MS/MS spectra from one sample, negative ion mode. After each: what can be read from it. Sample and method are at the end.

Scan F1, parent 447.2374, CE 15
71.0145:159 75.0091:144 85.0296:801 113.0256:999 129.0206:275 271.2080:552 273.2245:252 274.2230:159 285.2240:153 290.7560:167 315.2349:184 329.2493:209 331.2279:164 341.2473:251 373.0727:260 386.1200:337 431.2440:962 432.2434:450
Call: Best ion formula, uncertain: C25H35O7-. RT = 8.4 min.
Assigned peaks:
- 341.2473: C23H33O2-
- 331.2279: C21H31O3-
- 329.2493: C22H33O2-
- 315.2349: C21H31O2-
- 285.2240: C20H29O-
- 273.2245: C19H29O-
- 271.2080: C19H27O-
- 129.0206: C5H5O4-
- 113.0256: C5H5O3-
- 85.0296: C4H5O2-
- 75.0091: C2H3O3-
- 71.0145: C3H3O2-

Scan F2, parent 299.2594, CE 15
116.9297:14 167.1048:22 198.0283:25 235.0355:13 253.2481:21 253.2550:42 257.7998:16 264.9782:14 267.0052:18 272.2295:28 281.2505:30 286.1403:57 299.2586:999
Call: Best ion formula, uncertain: C18H35O3-. RT = 9.1 min

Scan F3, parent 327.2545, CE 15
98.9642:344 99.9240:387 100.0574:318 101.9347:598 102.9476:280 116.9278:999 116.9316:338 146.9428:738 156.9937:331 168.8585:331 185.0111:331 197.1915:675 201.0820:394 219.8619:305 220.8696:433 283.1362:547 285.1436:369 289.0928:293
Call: Best ion formula, uncertain: C19H35O4-. Much of the strong signal is not assigned to this ion. The spectrum may be mixed. RT = 9.6 min

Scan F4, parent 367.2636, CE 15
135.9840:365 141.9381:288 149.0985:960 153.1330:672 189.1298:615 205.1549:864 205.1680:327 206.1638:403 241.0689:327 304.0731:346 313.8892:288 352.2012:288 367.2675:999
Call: Composition C25H35O2-; not identified further. A better scan would help confirm this. RT = 9.8 min

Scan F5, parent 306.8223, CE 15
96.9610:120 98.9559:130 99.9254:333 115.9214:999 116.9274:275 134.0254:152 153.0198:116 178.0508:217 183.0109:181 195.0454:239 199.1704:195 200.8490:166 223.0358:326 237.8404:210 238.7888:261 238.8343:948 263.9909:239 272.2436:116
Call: Likely multiply charged ion. This ion alone may not settle the call. The spectrum may be mixed. RT = 10.0 min

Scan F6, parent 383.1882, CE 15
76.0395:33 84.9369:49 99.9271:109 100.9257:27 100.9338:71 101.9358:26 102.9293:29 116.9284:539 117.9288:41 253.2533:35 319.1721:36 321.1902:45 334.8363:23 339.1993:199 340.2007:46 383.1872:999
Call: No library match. Formula: undetermined. Neutral losses: CO2 to 339.1993. RT = 10.7 min

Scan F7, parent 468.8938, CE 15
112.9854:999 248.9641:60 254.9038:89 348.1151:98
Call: Reads as salt cluster ion (C7H3O10F6Na3K-). RT = 11.9 min

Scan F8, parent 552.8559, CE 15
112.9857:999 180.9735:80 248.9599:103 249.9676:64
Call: Likely inorganic or metal-containing ion. RT = 13.2 min

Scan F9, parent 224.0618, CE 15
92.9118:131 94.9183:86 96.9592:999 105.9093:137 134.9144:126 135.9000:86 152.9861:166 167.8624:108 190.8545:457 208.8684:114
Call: Likely multiply charged ion. This ion alone may not settle the call. RT = 13.6 min

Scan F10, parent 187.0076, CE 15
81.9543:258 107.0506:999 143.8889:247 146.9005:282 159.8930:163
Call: Likely formula C7H8O4S ([M-H]-, ion C7H7O4S-). A better scan would help confirm this. RT = 14.8 min.
Candidates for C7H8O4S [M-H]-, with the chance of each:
- p-Cresol sulfate, Cc1ccc(OS(=O)(=O)O)cc1, p=0.27
- o-cresol sulfate, Cc1ccccc1OS(=O)(=O)O, p=0.04
- something else, p=0.69
Assigned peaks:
- 107.0506: C7H7O- loss of SO3

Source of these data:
MS platform: Waters SYNAPT G2-S
